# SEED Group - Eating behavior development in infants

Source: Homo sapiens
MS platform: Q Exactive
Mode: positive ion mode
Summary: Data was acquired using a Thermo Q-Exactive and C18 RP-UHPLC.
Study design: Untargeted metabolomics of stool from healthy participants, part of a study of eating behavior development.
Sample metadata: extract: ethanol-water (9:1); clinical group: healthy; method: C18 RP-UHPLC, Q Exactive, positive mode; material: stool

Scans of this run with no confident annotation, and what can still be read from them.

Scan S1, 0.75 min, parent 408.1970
HIGH, over 50%: 188.070 [C11H10NO2+]. MID, 15 to 50%: 146.060 [C9H8NO+] 166.072 205.097 [C11H13N2O2+] 212.091 [C10H14NO4+] 229.118 [C10H17N2O4+] 277.095 [C14H15NO5+•]. LOW, up to 15%: 70.065 [C4H8N+] 84.081 [C5H10N+] 86.096 [C5H12N+] 96.044 [C5H6NO+] 114.055 [C5H8NO2+] 126.055 [C6H8NO2+] 132.102 [C6H14NO2+] 141.102 [C7H13N2O+] 166.086 [C9H12NO2+] 169.049 [C8H9O4+] 183.113 [C9H15N2O2+] 187.107 [C8H15N2O3+] 207.054 230.070 233.068 246.144 [C10H20N3O4+] 251.080 271.128 [C12H19N2O5+] 278.099 288.155 [C12H22N3O5+] 324.155 [C15H22N3O5+].
ID: Ion C16H30N3O9+, likely [M+H]+ of C16H29N3O9; structure open. This scan alone may not settle the call.
Candidates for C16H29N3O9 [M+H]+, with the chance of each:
- CC(C)CC(NC(=O)C(N)CC(=O)NC1OC(CO)C(O)C(O)C1O)C(=O)O (in silico) 0.10
- CCC(C)C(NC(=O)C(N)CC(=O)NC1OC(CO)C(O)C(O)C1O)C(=O)O (in silico) 0.03
- other 0.87

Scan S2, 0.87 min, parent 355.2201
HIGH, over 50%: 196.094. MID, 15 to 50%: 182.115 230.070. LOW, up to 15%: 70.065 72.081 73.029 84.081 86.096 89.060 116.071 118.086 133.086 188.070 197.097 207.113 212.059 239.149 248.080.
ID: By mass alone: 133.086 C6H13O3+, 89.060 C4H9O2+, 84.081 C5H10N+.

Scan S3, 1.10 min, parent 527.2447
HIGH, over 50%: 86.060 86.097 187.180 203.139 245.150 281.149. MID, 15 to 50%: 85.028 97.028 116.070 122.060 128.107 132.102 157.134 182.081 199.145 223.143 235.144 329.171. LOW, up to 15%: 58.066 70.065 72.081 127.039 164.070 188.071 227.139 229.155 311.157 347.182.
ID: Formula candidates: C21H39N2O13+, score 0.22. Losses from the precursor: C12H20O10 to 203.139. By mass alone: 157.134 C8H17N2O+, 132.102 C6H14NO2+, 128.107 C7H14NO+, 116.070 C5H10NO2+, 86.097 C5H12N+, 86.060 C4H8NO+, 85.028 C4H5O2+, 72.081 C4H10N+, 70.065 C4H8N+, 58.066 C3H8N+.

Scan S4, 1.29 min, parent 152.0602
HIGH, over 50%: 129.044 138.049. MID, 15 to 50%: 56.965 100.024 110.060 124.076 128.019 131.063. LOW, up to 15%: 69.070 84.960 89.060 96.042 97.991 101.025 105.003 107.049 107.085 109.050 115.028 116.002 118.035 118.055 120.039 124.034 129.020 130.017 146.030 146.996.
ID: By mass alone: 89.060 C4H9O2+.

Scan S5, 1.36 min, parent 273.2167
HIGH, over 50%: 100.076 [C5H10NO+]. MID, 15 to 50%: 142.123 [C8H16NO+] 156.138 [C9H18NO+] 214.144 [C11H20NO3+] 232.928 250.938. LOW, up to 15%: 56.965 70.065 [C4H8N+] 72.081 [C4H10N+] 84.081 [C5H10N+] 84.960 86.096 [C5H12N+] 101.079 114.091 [C6H12NO+] 130.065 [C9H8N+] 132.102 143.126 168.138 [C10H18NO+] 176.938 186.923 204.933 214.917 215.082 227.023 245.033 255.206 [C14H27N2O2+] 256.107 273.215 [precursor].
ID: Ion C14H29N2O3+, likely [M+H]+ of C14H28N2O3; structure open.

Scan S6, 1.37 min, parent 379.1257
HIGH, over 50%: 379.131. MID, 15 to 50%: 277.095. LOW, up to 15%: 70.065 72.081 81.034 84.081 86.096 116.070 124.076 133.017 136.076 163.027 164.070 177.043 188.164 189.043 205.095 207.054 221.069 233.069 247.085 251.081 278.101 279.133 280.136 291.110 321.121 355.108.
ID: Likely metal adduct ion.

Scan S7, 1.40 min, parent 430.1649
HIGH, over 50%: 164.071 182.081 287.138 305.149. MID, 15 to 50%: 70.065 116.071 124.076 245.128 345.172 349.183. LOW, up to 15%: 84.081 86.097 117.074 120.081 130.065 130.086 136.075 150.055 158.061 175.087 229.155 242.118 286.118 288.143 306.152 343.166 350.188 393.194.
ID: Formula candidates: C18H28N3O7S+, score 0.11. By mass alone: 130.086 C6H12NO2+, 130.065 C9H8N+, 124.076 C7H10NO+, 120.081 C8H10N+, 116.071 C5H10NO2+, 70.065 C4H8N+.

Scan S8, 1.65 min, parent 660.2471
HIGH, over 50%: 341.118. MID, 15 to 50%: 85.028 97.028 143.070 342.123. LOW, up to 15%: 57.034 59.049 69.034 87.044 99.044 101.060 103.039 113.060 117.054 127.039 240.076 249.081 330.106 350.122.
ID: By mass alone: 143.070 C7H11O3+, 97.028 C5H5O2+, 85.028 C4H5O2+, 59.049 C3H7O+.

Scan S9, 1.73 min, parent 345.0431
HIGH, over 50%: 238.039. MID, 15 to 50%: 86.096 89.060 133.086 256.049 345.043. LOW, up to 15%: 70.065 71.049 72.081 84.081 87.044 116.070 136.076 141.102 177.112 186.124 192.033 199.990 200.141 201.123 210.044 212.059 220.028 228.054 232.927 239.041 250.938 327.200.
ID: By mass alone: 133.086 C6H13O3+, 89.060 C4H9O2+, 87.044 C4H7O2+, 86.096 C5H12N+, 72.081 C4H10N+, 71.049 C4H7O+, 70.065 C4H8N+.

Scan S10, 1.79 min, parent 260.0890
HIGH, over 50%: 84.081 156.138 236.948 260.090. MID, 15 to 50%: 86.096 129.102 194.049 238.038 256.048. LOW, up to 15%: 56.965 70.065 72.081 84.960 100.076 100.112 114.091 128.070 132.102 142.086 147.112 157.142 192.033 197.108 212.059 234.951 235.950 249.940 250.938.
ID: By mass alone: 142.086 C7H12NO2+, 132.102 C6H14NO2+, 100.112 C6H14N+, 100.076 C5H10NO+, 86.096 C5H12N+, 84.081 C5H10N+, 72.081 C4H10N+, 70.065 C4H8N+.

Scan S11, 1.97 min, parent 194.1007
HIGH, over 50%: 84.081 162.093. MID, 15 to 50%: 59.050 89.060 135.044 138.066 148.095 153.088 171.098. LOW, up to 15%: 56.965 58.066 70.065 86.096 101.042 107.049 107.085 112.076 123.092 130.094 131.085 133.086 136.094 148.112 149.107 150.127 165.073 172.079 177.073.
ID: Losses from the precursor: CH2O2 to 148.095. By mass alone: 148.112 C10H14N+, 131.085 C10H11+, 107.085 C8H11+, 89.060 C4H9O2+, 86.096 C5H12N+, 84.081 C5H10N+, 70.065 C4H8N+, 59.050 C3H7O+, 58.066 C3H8N+.

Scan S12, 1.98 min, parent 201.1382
HIGH, over 50%: 58.066 [C3H8N+] 158.096 [C11H12N+]. MID, 15 to 50%: 56.965 86.096 [C5H12N+] 128.107 131.118 201.139 [precursor]. LOW, up to 15%: 60.045 69.070 [C5H9+] 70.065 [C4H8N+] 72.081 [C4H10N+] 81.070 [C6H9+] 84.081 [C5H10N+] 84.960 95.049 95.085 [C7H11+] 107.049 114.091 124.075 138.092 142.122 145.133 172.112 [C12H14N+] 173.128 173.165 176.980 177.980 184.133.
ID: Ion C13H17N2+, likely [M+H]+ of C13H16N2; structure open.

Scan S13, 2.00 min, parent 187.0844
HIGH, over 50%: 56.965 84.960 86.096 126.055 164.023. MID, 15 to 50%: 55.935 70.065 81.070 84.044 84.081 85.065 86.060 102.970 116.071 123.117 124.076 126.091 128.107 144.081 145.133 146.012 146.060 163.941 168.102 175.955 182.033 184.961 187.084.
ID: The ion is C9H12N2NaO+. This ion alone may not settle the call. Much of the strong signal is not assigned to this ion.

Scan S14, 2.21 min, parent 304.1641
HIGH, over 50%: 159.092 [C10H11N2+] 287.138 [C16H19N2O3+]. MID, 15 to 50%: 72.081 [C4H10N+] 130.065 [C9H8N+] 132.081 [C9H10N+] 144.081 [C10H10N+] 170.060 [C11H8NO+]. LOW, up to 15%: 84.081 [C5H10N+] 86.096 98.060 112.076 116.071 [C5H10NO2+] 138.091 [C8H12NO+] 144.101 [C7H14NO2+] 160.076 160.095 167.081 181.097 183.078 188.070 [C11H10NO2+] 205.097 240.054 258.065 259.144 [C15H19N2O2+] 269.174 285.123 288.142 304.164 [precursor].
ID: [M+H]+ of C16H21N3O3; probably tryptophylvaline, CC(C)C(NC(=O)C(N)Cc1c[nH]c2ccccc12)C(=O)O or a near isomer. Likely class: Carboxylic acids and derivatives.
Candidates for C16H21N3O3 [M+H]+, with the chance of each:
- tryptophylvaline, CC(C)C(NC(=O)C(N)Cc1c[nH]c2ccccc12)C(=O)O 0.74
- other 0.26

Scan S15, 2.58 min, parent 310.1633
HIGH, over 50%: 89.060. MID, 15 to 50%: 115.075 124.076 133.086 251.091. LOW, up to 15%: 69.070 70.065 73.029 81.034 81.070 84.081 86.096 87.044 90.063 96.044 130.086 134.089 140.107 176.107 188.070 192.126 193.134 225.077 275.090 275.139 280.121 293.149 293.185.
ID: Formula candidates: C16H24NO5+, score 0.35. Losses from the precursor: C3H9N to 251.091. By mass alone: 133.086 C6H13O3+, 124.076 C7H10NO+, 89.060 C4H9O2+, 87.044 C4H7O2+, 86.096 C5H12N+, 84.081 C5H10N+, 73.029 C3H5O2+.

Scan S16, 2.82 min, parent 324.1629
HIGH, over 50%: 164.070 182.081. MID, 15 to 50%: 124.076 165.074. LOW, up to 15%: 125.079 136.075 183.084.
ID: Formula candidates: C17H26NO3S+, score 0.42.

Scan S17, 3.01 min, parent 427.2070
HIGH, over 50%: 87.044 [C4H7O2+] 89.060 [C4H9O2+]. MID, 15 to 50%: 70.065 [C4H8N+] 131.070 [C6H11O3+] 133.086 [C6H13O3+] 302.092. LOW, up to 15%: 59.050 [C3H7O+] 72.081 [C4H10N+] 84.081 [C5H10N+] 86.096 [C5H12N+] 103.075 [C5H11O2+] 116.070 [C5H10NO2+] 120.081 [C8H10N+] 124.076 [C7H10NO+] 136.076 [C8H10NO+] 162.091 [C10H12NO+] 166.086 [C9H12NO2+] 169.133 [C9H17N2O+] 175.097 [C8H15O4+] 197.129 [C10H17N2O2+] 220.120 221.127 263.138 [C14H19N2O3+] 301.084 303.095 307.163 [C16H23N2O4+] 343.165 [C19H23N2O4+] 363.123.
ID: Ion C20H31N2O8+, likely [M+H]+ of C20H30N2O8; structure open. This scan alone may not settle the call.

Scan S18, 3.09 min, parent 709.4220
HIGH, over 50%: 89.060 [C4H9O2+] 133.086 [C6H13O3+]. MID, 15 to 50%: 177.112 [C8H17O4+]. LOW, up to 15%: 73.029 83.049 87.044 [C4H7O2+] 99.044 101.060 [C5H9O2+] 127.075 131.070 145.086 [C7H13O3+] 164.071 329.147 447.346.
ID: Ion formula probably C31H65O17+. This ion alone may not settle the call.

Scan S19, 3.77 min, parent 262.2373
HIGH, over 50%: 200.201 [C12H26NO+ (*CCN(CCO)CCCCCCCC)] 262.237 [precursor]. LOW, up to 15%: 57.070 70.065 [C4H8N+] 71.086 88.076 [C4H10NO+] 102.091 [C5H12NO+] 201.204 244.227 [C14H30NO2+].
ID: Likely 2-[2-(2-hydroxyethoxy)ethyl-octylamino]ethanol, CCCCCCCCN(CCO)CCOCCO (C14H31NO3, [M+H]+). Likely class: Organonitrogen compounds.
Candidates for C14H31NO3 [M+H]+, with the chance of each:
- 2-[2-(2-hydroxyethoxy)ethyl-octylamino]ethanol, CCCCCCCCN(CCO)CCOCCO 0.70
- other 0.30
